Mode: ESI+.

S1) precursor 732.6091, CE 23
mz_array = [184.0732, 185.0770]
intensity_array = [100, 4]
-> Composition C41H84N2O6P+; not identified further. What was isolated is the M+1 isotope of that ion. The spectrum may be mixed. Eluted at 7.3 min.

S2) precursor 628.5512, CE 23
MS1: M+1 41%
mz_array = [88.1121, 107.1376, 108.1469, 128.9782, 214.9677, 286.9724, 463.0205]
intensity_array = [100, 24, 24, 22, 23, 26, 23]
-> Best ion formula, uncertain: C37H74NO6+. This scan alone may not settle the call. Some main peaks are unassigned, so the spectrum may be mixed. Eluted at 7.3 min.

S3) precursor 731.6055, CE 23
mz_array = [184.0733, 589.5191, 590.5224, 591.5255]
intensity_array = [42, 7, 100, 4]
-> Composition C41H84N2O6P+; not identified further. The spectrum may be mixed. Eluted at 7.3 min.

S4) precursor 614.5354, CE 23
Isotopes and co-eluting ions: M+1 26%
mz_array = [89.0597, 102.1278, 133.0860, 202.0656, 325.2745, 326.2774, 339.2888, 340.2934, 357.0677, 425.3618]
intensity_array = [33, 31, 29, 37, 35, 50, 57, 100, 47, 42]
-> Best ion formula, uncertain: C36H72NO6+. Eluted at 7.3 min.

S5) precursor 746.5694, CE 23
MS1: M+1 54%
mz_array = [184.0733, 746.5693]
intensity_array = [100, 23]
annotation = ["C5H15NO4P+", "precursor"]
-> Likely formula C41H80NO8P ([M+H]+, ion C41H81NO8P+). Class: Glycerophospholipids. This scan alone may not settle the call. Eluted at 7.3 min.

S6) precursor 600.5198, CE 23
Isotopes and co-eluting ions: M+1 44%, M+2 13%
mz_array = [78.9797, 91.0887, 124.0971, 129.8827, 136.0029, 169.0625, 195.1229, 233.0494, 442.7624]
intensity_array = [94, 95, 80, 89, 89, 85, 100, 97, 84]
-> Composition C35H70NO6+; not identified further. This scan alone may not settle the call. Eluted at 7.3 min.

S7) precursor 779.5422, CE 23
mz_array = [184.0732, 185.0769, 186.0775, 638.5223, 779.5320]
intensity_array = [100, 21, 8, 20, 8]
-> Composition C44H77NO8P+; not identified further. What was isolated is the M+1 isotope of that ion. The spectrum may be mixed. Eluted at 7.4 min.

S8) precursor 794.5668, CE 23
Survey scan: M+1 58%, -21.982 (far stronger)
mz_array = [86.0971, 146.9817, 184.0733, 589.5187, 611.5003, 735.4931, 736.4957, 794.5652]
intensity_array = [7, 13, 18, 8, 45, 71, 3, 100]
annotation = ["C5H12N+", "C2H5NaO4P+", "", "C38H69O4+", "", "C40H73NaO8P+ loss of C3H9N", "", "precursor"]
-> Best ion formula, uncertain: C43H82NNaO8P+. Eluted at 7.4 min.

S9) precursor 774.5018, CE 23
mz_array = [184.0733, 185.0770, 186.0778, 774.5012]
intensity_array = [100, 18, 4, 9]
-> Best ion formula, uncertain: C42H74NNaO8P+. This ion alone may not settle the call. The spectrum may be mixed. Eluted at 7.4 min.

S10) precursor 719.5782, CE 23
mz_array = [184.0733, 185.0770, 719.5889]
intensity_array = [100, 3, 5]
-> Likely the lipid PC O-32:1 (C40H80NO7P, [M+H]+). What was isolated is the M+1 isotope of that ion. The spectrum may be mixed. Eluted at 7.4 min.

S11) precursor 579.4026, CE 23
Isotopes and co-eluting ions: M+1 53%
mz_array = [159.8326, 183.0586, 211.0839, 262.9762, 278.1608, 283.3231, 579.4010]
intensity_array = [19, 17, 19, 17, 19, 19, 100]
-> Best ion formula, uncertain: C32H60KO6+. This ion alone may not settle the call. Eluted at 7.4 min.

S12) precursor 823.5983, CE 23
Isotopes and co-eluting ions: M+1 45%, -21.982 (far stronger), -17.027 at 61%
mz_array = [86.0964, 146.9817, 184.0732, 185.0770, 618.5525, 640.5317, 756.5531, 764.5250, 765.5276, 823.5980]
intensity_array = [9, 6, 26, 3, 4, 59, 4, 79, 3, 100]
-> Mass differences fit C3H9N to 764.5250. Eluted at 7.4 min.

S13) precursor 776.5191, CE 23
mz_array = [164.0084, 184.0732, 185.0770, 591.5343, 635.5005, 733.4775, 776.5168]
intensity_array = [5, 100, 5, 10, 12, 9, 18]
annotation = ["C2H8NNaO4P+", "", "", "C38H71O4+", "C40H68NaO4+", "C40H71NaO8P+ loss of C2H5N", "precursor"]
-> Best ion formula, uncertain: C42H76NNaO8P+. The spectrum may be mixed. Eluted at 7.4 min.

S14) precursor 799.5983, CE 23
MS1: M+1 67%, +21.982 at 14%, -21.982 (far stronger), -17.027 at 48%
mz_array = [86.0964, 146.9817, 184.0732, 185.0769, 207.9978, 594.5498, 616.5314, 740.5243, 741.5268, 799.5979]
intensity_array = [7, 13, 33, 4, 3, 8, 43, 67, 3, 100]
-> Mass differences fit C3H9N to 740.5243. Eluted at 7.4 min.

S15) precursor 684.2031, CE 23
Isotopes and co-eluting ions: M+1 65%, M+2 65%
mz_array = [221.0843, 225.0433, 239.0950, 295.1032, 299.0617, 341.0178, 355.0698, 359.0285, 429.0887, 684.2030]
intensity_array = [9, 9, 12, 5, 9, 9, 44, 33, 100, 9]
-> Likely siloxane background ion. Eluted at 7.4 min.

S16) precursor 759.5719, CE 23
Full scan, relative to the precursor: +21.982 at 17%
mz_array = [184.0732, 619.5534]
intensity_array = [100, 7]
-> Lipid PC 34:2 (C42H80NO8P, [M+H]+); chains and positions are not fixed. What was isolated is the M+1 isotope of that ion. Eluted at 7.4 min.

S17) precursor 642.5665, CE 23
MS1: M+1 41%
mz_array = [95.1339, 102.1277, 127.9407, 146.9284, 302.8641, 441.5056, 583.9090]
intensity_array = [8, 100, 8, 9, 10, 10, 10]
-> Composition C38H76NO6+; not identified further. This scan alone may not settle the call. Eluted at 7.4 min.

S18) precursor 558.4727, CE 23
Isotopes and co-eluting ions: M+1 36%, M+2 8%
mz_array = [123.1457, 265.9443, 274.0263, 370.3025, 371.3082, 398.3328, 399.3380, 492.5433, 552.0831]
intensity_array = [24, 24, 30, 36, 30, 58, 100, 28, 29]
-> Best ion formula, uncertain: C32H64NO6+. Some main peaks are unassigned, so the spectrum may be mixed. Eluted at 7.4 min.

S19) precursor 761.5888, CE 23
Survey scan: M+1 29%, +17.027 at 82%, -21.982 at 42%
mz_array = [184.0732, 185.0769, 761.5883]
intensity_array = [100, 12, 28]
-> Likely the lipid PC 34:1 (C42H82NO8P, [M+H]+). What was isolated is the M+1 isotope of that ion. Eluted at 7.4 min.

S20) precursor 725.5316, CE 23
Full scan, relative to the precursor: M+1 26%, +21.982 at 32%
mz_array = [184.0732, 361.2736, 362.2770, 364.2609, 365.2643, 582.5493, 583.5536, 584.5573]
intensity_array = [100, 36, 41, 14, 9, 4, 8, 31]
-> Composition C41H75NO7P+; not identified further. Class: Glycerophospholipids. What was isolated is the M+1 isotope of that ion. Eluted at 7.4 min.

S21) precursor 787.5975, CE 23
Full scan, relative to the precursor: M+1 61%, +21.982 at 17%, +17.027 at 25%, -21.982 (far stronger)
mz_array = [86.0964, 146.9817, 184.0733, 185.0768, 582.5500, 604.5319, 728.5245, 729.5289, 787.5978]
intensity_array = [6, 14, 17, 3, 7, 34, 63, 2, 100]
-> Mass differences fit C3H9N to 728.5245. Eluted at 7.4 min.

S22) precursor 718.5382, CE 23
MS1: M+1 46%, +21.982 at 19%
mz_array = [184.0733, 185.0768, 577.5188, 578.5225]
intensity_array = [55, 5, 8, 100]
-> Composition C39H77NO8P+; not identified further. Eluted at 7.4 min.

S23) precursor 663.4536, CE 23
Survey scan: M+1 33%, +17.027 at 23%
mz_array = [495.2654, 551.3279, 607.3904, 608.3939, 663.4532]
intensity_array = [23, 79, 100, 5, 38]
annotation = ["C30H40O4P+", "C34H48O4P+", "C38H56O4P+ loss of C4H8", "", "precursor"]
-> Likely Tris(2,4-di-tert-butylphenyl)phosphate, CC(C)(C)c1ccc(OP(=O)(Oc2ccc(C(C)(C)C)cc2C(C)(C)C)Oc2ccc(C(C)(C)C)cc2C(C)(C)C)c(C(C)(C)C)c1 (C42H63O4P, [M+H]+). Eluted at 7.5 min.
Chance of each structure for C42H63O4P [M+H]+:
Tris(2,4-di-tert-butylphenyl)phosphate, CC(C)(C)c1ccc(OP(=O)(Oc2ccc(C(C)(C)C)cc2C(C)(C)C)Oc2ccc(C(C)(C)C)cc2C(C)(C)C)c(C(C)(C)C)c1: 0.78
other: 0.22

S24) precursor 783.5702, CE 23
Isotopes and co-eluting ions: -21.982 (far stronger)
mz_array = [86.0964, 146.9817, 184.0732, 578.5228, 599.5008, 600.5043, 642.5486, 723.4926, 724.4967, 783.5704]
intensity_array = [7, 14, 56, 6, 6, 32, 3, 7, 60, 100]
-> Best ion formula, uncertain: C42H82NNaO8P+. What was isolated is the M+1 isotope of that ion. Eluted at 7.5 min.

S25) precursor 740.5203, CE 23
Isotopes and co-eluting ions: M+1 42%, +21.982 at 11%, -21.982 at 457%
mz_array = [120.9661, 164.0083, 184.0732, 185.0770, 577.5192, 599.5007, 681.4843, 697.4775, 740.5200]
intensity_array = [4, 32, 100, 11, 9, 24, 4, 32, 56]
annotation = ["", "C2H8NNaO4P+", "", "", "C37H69O4+", "C37H68NaO4+", "", "C37H71NaO8P+ loss of C2H5N", "precursor"]
-> Best ion formula, uncertain: C39H76NNaO8P+. Eluted at 7.5 min.

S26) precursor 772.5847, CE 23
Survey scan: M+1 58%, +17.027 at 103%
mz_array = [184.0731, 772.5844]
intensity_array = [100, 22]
annotation = ["C5H15NO4P+", "precursor"]
-> Likely formula C43H82NO8P ([M+H]+, ion C43H83NO8P+). This scan alone may not settle the call. Eluted at 7.5 min.

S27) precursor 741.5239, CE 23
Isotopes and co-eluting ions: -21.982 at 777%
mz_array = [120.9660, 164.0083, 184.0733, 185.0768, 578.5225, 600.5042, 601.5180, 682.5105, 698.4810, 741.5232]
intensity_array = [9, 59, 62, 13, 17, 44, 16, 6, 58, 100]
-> Best ion formula, uncertain: C39H76NNaO8P+. What was isolated is the M+1 isotope of that ion. Eluted at 7.5 min.

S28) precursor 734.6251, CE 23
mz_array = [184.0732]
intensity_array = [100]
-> Lipid SM 36:0;O2 (C41H85N2O6P, [M+H]+); chains and positions are not fixed. What was isolated is the M+1 isotope of that ion. The spectrum may be mixed. Eluted at 7.5 min.

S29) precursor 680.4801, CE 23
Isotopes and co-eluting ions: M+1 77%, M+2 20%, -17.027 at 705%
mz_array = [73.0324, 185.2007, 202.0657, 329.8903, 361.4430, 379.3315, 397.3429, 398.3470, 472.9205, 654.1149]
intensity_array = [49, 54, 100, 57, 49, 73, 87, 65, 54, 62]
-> Composition C42H67NO4P+; not identified further. This ion alone may not settle the call. Eluted at 7.5 min.

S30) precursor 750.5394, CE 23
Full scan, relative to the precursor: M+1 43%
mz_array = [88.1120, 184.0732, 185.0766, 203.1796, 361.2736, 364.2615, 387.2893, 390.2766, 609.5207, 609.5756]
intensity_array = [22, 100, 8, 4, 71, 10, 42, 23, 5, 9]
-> Candidate ion formulas, none certain: C45H72N3O6+ (score 0.16, explains 87%). Eluted at 7.5 min.

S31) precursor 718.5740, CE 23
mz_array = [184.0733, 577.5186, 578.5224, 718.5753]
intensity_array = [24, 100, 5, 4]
annotation = ["C5H15NO4P+", "C37H69O4+", "", "precursor"]
-> Likely formula C40H80NO7P ([M+H]+, ion C40H81NO7P+). This scan alone may not settle the call. The spectrum may be mixed. Eluted at 7.5 min.

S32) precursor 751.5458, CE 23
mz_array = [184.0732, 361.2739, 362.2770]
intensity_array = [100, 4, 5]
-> Composition C43H77NO7P+; not identified further. What was isolated is the M+1 isotope of that ion. The spectrum may be mixed. Eluted at 7.5 min.

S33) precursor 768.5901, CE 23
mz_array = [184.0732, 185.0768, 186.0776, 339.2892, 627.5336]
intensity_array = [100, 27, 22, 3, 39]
annotation = ["C5H15NO4P+", "", "", "", "C41H71O4+"]
-> Likely formula C44H82NO7P ([M+H]+, ion C44H83NO7P+). The spectrum may be mixed. Eluted at 7.5 min.

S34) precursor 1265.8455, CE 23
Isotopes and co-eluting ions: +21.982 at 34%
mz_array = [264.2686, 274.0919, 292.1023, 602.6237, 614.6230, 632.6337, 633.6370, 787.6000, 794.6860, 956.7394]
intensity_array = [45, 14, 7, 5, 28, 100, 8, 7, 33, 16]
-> Composition C65H121N2O21+; not identified further. Some main peaks are unassigned, so the spectrum may be mixed. Eluted at 7.6 min.

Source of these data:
Species: Homo sapiens
Instrument: Thermo Orbitrap Exploris 240
Time: 72 hours post infection
Treatment: mock infection
Material: cultured fibroblast cells
Strain: HFF-hTERT fibroblasts
Run details: infection status: Uninfected
Project: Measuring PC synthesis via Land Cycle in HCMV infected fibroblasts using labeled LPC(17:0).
